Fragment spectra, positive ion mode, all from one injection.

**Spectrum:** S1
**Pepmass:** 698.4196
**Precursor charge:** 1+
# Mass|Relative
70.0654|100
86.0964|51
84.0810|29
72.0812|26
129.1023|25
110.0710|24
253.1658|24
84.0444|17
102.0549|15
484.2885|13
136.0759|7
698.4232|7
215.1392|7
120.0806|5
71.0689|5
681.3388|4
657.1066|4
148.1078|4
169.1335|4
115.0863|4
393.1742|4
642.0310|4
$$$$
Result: C31H56N9O9+; most likely C31H55N9O9 as [M+H]+. No structure assigned. A better scan would help confirm this. tR 157 s.
Peak assignments: 698.4232 = C31H56N9O9+ (precursor) | 484.2885 = C21H38N7O6+ | 253.1658 = C12H21N4O2+ | 215.1392 = C10H19N2O3+ | 136.0759 = C8H10NO+ | 120.0806 = C8H10N+ | 110.0710 = C5H8N3+ | 102.0549 = C4H8NO2+ | 86.0964 = C5H12N+ | 84.0810 = C5H10N+ | 84.0444 = C4H6NO+ | 72.0812 = C4H10N+ | 70.0654 = C4H8N+

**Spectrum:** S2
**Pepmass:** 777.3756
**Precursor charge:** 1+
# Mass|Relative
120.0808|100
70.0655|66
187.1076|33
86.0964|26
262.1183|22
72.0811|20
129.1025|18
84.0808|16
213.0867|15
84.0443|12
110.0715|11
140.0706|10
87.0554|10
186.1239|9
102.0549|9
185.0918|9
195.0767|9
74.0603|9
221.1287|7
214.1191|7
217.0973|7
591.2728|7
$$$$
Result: Low-mass fragments fit 140.0706 C7H10NO2+, 120.0808 C8H10N+, 110.0715 C5H8N3+, 102.0549 C4H8NO2+, 87.0554 C3H7N2O+, 86.0964 C5H12N+, 84.0808 C5H10N+, 84.0443 C4H6NO+, 74.0603 C3H8NO+, 72.0811 C4H10N+, 70.0655 C4H8N+. Often a marker: 120.0808 (phenylalanine immonium), 86.0964 (leucine or isoleucine immonium), 84.0808 (lysine or pipecolate immonium); isomers are possible. tR 169 s.

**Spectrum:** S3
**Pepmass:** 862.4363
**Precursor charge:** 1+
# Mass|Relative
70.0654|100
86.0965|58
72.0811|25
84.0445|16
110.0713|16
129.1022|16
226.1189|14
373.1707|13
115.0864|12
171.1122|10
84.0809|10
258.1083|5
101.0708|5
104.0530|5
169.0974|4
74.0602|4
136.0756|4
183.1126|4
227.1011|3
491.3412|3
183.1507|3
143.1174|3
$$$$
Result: Low-mass fragments fit 115.0864 C5H11N2O+, 110.0713 C5H8N3+, 101.0708 C4H9N2O+, 86.0965 C5H12N+, 84.0809 C5H10N+, 84.0445 C4H6NO+, 72.0811 C4H10N+, 70.0654 C4H8N+. Often a marker: 110.0713 (histidine immonium), 86.0965 (leucine or isoleucine immonium), 84.0445 (glutamate or glutamine fragment); isomers are possible. tR 185 s.

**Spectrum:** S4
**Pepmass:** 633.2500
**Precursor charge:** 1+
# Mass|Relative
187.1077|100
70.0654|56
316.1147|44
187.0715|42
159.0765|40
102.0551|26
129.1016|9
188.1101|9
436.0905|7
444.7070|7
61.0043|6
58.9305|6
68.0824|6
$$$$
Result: Low-mass fragments fit 159.0765 C6H11N2O3+, 102.0551 C4H8NO2+, 70.0654 C4H8N+. Often a marker: 70.0654 (proline immonium); isomers are possible. tR 56 s.

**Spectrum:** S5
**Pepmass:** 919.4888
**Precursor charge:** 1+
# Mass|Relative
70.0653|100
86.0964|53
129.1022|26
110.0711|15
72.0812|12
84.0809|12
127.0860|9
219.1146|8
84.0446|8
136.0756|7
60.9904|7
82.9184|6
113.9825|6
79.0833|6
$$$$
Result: Low-mass fragments fit 136.0756 C8H10NO+, 110.0711 C5H8N3+, 86.0964 C5H12N+, 84.0809 C5H10N+, 84.0446 C4H6NO+, 72.0812 C4H10N+, 70.0653 C4H8N+. Often a marker: 110.0711 (histidine immonium), 86.0964 (leucine or isoleucine immonium), 70.0653 (proline immonium); isomers are possible. tR 194 s.

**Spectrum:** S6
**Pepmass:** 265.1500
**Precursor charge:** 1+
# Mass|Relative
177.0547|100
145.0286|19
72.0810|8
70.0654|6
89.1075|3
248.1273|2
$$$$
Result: Low-mass fragments fit 72.0810 C4H10N+, 70.0654 C4H8N+. tR 222 s.

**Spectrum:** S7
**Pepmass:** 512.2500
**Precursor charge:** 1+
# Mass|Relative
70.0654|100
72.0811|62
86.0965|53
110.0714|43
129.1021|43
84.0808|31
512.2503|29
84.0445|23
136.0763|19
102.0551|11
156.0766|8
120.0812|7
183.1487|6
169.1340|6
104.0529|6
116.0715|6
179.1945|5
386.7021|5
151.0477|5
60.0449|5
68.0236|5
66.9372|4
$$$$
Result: Low-mass fragments fit 169.1340 C9H17N2O+, 156.0766 C6H10N3O2+, 120.0812 C8H10N+, 110.0714 C5H8N3+, 102.0551 C4H8NO2+, 86.0965 C5H12N+, 84.0808 C5H10N+, 84.0445 C4H6NO+, 72.0811 C4H10N+, 70.0654 C4H8N+. Often a marker: 110.0714 (histidine immonium), 86.0965 (leucine or isoleucine immonium), 84.0808 (lysine or pipecolate immonium); isomers are possible. Candidate ion formulas, none certain: C26H34N5O6+ (81% of fragment height). tR 126 s.

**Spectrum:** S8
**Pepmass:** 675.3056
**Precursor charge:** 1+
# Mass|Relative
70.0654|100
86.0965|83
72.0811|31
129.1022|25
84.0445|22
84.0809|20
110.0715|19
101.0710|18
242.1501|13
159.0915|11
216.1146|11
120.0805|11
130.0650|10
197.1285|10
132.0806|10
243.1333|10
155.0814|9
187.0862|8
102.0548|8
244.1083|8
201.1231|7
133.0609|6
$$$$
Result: Low-mass fragments fit 159.0915 C10H11N2+, 155.0814 C7H11N2O2+, 132.0806 C9H10N+, 130.0650 C9H8N+, 120.0805 C8H10N+, 110.0715 C5H8N3+, 102.0548 C4H8NO2+, 101.0710 C4H9N2O+, 86.0965 C5H12N+, 84.0809 C5H10N+, 84.0445 C4H6NO+, 72.0811 C4H10N+, 70.0654 C4H8N+. Often a marker: 110.0715 (histidine immonium), 86.0965 (leucine or isoleucine immonium), 84.0809 (lysine or pipecolate immonium); isomers are possible. Candidate ion formulas, none certain: C29H47N4O14+ (100% of fragment height). tR 179 s.

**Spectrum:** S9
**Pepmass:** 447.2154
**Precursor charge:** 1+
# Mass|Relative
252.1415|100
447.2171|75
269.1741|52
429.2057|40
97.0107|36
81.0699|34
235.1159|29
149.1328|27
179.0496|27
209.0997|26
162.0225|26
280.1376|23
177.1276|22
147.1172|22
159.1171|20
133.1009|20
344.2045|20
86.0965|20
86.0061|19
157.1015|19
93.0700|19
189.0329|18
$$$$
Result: Mass differences fit H2O to 429.2057. Low-mass fragments fit 159.1171 C12H15+, 157.1015 C12H13+, 149.1328 C11H17+, 147.1172 C11H15+, 133.1009 C10H13+, 93.0700 C7H9+, 86.0965 C5H12N+, 81.0699 C6H9+. Often a marker: 86.0965 (leucine or isoleucine immonium); isomers are possible. Candidate ion formulas, none certain: C20H35N2O7S+ (87% of fragment height). tR 224 s.

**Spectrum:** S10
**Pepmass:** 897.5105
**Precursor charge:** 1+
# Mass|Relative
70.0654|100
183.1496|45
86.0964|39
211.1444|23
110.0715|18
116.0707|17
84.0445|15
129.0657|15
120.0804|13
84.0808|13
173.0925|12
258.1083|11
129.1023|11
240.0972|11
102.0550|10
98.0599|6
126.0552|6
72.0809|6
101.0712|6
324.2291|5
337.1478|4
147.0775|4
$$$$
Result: Low-mass fragments fit 173.0925 C7H13N2O3+, 129.0657 C5H9N2O2+, 126.0552 C6H8NO2+, 120.0804 C8H10N+, 116.0707 C5H10NO2+, 110.0715 C5H8N3+, 102.0550 C4H8NO2+, 101.0712 C4H9N2O+, 98.0599 C5H8NO+, 86.0964 C5H12N+, 84.0808 C5H10N+, 84.0445 C4H6NO+, 72.0809 C4H10N+, 70.0654 C4H8N+. Often a marker: 110.0715 (histidine immonium), 86.0964 (leucine or isoleucine immonium), 84.0445 (glutamate or glutamine fragment); isomers are possible. tR 194 s.

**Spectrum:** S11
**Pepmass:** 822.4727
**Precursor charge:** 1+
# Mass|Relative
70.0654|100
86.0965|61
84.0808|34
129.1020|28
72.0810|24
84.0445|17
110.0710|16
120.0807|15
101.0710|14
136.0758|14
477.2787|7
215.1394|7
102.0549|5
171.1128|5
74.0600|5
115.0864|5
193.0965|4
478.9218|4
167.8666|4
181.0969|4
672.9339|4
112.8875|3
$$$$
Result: Low-mass fragments fit 171.1128 C8H15N2O2+, 136.0758 C8H10NO+, 120.0807 C8H10N+, 110.0710 C5H8N3+, 102.0549 C4H8NO2+, 101.0710 C4H9N2O+, 86.0965 C5H12N+, 84.0808 C5H10N+, 84.0445 C4H6NO+, 74.0600 C3H8NO+, 72.0810 C4H10N+, 70.0654 C4H8N+. Often a marker: 110.0710 (histidine immonium), 86.0965 (leucine or isoleucine immonium), 84.0808 (lysine or pipecolate immonium); isomers are possible. tR 188 s.

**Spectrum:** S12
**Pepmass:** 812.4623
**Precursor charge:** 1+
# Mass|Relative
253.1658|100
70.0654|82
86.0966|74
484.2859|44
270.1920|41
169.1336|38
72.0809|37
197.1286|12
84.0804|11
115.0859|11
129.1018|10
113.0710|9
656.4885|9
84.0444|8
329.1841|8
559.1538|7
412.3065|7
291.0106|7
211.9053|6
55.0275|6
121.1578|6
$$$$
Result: Low-mass fragments fit 169.1336 C9H17N2O+, 113.0710 C5H9N2O+, 86.0966 C5H12N+, 84.0804 C5H10N+, 84.0444 C4H6NO+, 72.0809 C4H10N+, 70.0654 C4H8N+. Often a marker: 86.0966 (leucine or isoleucine immonium), 70.0654 (proline immonium); isomers are possible. tR 144 s.

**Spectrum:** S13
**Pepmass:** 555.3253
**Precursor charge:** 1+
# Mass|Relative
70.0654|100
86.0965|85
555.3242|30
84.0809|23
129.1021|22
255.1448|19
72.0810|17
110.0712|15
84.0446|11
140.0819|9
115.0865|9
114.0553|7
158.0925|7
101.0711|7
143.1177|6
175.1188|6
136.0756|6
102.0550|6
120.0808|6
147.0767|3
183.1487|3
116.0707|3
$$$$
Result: Low-mass fragments fit 158.0925 C6H12N3O2+, 143.1177 C7H15N2O+, 140.0819 C6H10N3O+, 136.0756 C8H10NO+, 120.0808 C8H10N+, 115.0865 C5H11N2O+, 114.0553 C5H8NO2+, 110.0712 C5H8N3+, 102.0550 C4H8NO2+, 101.0711 C4H9N2O+, 86.0965 C5H12N+, 84.0809 C5H10N+, 84.0446 C4H6NO+, 72.0810 C4H10N+, 70.0654 C4H8N+. Often a marker: 86.0965 (leucine or isoleucine immonium), 84.0809 (lysine or pipecolate immonium), 70.0654 (proline immonium); isomers are possible. tR 137 s.

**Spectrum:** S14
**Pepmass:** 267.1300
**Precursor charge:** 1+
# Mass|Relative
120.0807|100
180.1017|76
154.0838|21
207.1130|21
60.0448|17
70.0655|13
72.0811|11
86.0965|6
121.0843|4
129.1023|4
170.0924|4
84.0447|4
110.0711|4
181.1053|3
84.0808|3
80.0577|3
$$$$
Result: Low-mass fragments fit 86.0965 C5H12N+, 72.0811 C4H10N+, 70.0655 C4H8N+, 60.0448 C2H6NO+. tR 122 s.

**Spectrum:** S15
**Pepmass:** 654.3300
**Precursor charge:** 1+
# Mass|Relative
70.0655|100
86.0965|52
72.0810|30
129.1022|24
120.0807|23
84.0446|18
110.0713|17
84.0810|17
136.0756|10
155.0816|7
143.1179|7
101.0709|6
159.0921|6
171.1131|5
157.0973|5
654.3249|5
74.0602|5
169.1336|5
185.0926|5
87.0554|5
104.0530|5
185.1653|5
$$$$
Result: Low-mass fragments fit 171.1131 C8H15N2O2+, 159.0921 C10H11N2+, 157.0973 C7H13N2O2+, 155.0816 C7H11N2O2+, 143.1179 C7H15N2O+, 136.0756 C8H10NO+, 120.0807 C8H10N+, 110.0713 C5H8N3+, 101.0709 C4H9N2O+, 86.0965 C5H12N+, 84.0810 C5H10N+, 84.0446 C4H6NO+, 74.0602 C3H8NO+, 72.0810 C4H10N+, 70.0655 C4H8N+. Often a marker: 120.0807 (phenylalanine immonium), 110.0713 (histidine immonium), 86.0965 (leucine or isoleucine immonium); isomers are possible. tR 174 s.

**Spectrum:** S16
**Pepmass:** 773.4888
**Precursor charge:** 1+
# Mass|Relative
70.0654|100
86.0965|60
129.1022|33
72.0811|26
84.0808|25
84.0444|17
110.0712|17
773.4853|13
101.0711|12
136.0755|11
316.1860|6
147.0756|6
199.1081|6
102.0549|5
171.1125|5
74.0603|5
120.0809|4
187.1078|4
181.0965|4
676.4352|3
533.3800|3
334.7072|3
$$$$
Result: Low-mass fragments fit 136.0755 C8H10NO+, 110.0712 C5H8N3+, 102.0549 C4H8NO2+, 101.0711 C4H9N2O+, 86.0965 C5H12N+, 84.0808 C5H10N+, 84.0444 C4H6NO+, 72.0811 C4H10N+, 70.0654 C4H8N+. Often a marker: 110.0712 (histidine immonium), 86.0965 (leucine or isoleucine immonium), 84.0808 (lysine or pipecolate immonium); isomers are possible. tR 176 s.

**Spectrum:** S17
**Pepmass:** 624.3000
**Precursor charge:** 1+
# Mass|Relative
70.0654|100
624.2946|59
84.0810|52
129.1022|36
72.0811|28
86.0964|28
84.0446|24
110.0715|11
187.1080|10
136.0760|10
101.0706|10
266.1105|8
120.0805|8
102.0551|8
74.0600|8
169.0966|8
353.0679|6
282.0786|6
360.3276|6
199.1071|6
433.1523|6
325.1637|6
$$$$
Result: Low-mass fragments fit 136.0760 C8H10NO+, 120.0805 C8H10N+, 110.0715 C5H8N3+, 102.0551 C4H8NO2+, 101.0706 C4H9N2O+, 86.0964 C5H12N+, 84.0810 C5H10N+, 84.0446 C4H6NO+, 74.0600 C3H8NO+, 72.0811 C4H10N+, 70.0654 C4H8N+. Often a marker: 86.0964 (leucine or isoleucine immonium), 84.0810 (lysine or pipecolate immonium), 84.0446 (glutamate or glutamine fragment); isomers are possible. tR 131 s.

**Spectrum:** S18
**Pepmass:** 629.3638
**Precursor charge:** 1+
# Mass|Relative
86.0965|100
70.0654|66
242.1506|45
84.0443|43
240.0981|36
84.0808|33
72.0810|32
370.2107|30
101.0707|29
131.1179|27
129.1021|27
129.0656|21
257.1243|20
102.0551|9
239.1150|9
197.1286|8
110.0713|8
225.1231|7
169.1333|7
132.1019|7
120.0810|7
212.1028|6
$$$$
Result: Low-mass fragments fit 169.1333 C9H17N2O+, 132.1019 C6H14NO2+, 131.1179 C6H15N2O+, 129.0656 C5H9N2O2+, 120.0810 C8H10N+, 110.0713 C5H8N3+, 102.0551 C4H8NO2+, 101.0707 C4H9N2O+, 86.0965 C5H12N+, 84.0808 C5H10N+, 84.0443 C4H6NO+, 72.0810 C4H10N+, 70.0654 C4H8N+. Often a marker: 86.0965 (leucine or isoleucine immonium), 84.0808 (lysine or pipecolate immonium), 84.0443 (glutamate or glutamine fragment); isomers are possible. tR 129 s.

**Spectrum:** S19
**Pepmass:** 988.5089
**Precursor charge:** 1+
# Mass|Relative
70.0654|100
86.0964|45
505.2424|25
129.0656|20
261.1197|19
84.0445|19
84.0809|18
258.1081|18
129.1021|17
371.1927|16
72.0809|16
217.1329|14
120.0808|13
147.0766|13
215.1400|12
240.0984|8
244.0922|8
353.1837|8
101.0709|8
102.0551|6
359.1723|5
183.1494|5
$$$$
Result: Tentative composition C45H70N11O14+. This ion alone may not settle the call. tR 199 s.
Peak assignments: 353.1837 = C17H21N8O+ | 258.1081 = C10H16N3O5+ | 244.0922 = C9H14N3O5+ | 217.1329 = C13H17N2O+ | 215.1400 = C10H19N2O3+ | 183.1494 = C10H19N2O+ | 147.0766 = C5H11N2O3+ | 129.0656 = C5H9N2O2+ | 120.0808 = C8H10N+ | 102.0551 = C4H8NO2+ | 101.0709 = C4H9N2O+ | 86.0964 = C5H12N+ | 84.0809 = C5H10N+ | 84.0445 = C4H6NO+ | 72.0809 = C4H10N+ | 70.0654 = C4H8N+

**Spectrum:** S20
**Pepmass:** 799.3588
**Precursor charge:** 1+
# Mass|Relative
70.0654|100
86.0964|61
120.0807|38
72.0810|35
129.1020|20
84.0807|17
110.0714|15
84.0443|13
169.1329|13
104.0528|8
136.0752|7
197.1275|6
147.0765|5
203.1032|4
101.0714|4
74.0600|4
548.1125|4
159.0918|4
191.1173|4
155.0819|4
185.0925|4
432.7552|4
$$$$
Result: Tentative composition C32H56N8NaO12S+. This ion alone may not settle the call. tR 201 s.
Peak assignments: 169.1329 = C9H17N2O+ | 159.0918 = C10H11N2+ | 147.0765 = C5H11N2O3+ | 136.0752 = C8H10NO+ | 120.0807 = C8H10N+ | 110.0714 = C5H8N3+ | 104.0528 = C4H10NS+ | 101.0714 = C4H9N2O+ | 86.0964 = C5H12N+ | 84.0807 = C5H10N+ | 84.0443 = C4H6NO+ | 74.0600 = C3H8NO+ | 72.0810 = C4H10N+ | 70.0654 = C4H8N+

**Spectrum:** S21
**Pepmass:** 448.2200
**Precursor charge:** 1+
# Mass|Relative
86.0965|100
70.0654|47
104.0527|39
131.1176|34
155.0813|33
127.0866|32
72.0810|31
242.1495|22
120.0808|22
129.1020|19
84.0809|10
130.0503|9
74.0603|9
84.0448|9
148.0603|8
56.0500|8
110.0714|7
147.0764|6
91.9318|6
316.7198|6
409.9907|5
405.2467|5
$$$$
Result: Low-mass fragments fit 155.0813 C7H11N2O2+, 148.0603 C5H10NO4+, 147.0764 C5H11N2O3+, 131.1176 C6H15N2O+, 130.0503 C5H8NO3+, 127.0866 C6H11N2O+, 120.0808 C8H10N+, 110.0714 C5H8N3+, 86.0965 C5H12N+, 84.0809 C5H10N+, 84.0448 C4H6NO+, 74.0603 C3H8NO+, 72.0810 C4H10N+, 70.0654 C4H8N+, 56.0500 C3H6N+. Often a marker: 120.0808 (phenylalanine immonium), 86.0965 (leucine or isoleucine immonium), 70.0654 (proline immonium); isomers are possible. tR 74 s.

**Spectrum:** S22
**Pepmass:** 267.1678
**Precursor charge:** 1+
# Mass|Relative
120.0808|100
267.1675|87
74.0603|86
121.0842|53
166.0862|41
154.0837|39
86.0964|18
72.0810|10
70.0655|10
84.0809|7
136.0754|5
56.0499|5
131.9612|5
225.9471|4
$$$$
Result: Tentative composition C12H24N2NaO3+. This ion alone may not settle the call. tR 66 s.
Peak assignments: 267.1675 = C12H24N2NaO3+ (precursor) | 166.0862 = C9H12NO2+ | 154.0837 = C6H13NNaO2+ | 136.0754 = C8H10NO+ | 120.0808 = C8H10N+ | 86.0964 = C5H12N+ | 84.0809 = C5H10N+ | 74.0603 = C3H8NO+ | 72.0810 = C4H10N+ | 70.0655 = C4H8N+ | 56.0499 = C3H6N+

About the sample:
Organism: Mus musculus
Mass spectrometer: Q Exactive
Study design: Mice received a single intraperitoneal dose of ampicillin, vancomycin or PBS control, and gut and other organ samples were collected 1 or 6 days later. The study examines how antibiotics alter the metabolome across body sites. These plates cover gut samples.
This injection: material: stomach; method: reverse phase C18, positive ESI, Q Exactive; extract: methanol-water (1:1)
Study: ABX 3D Mouse Plates 1-16
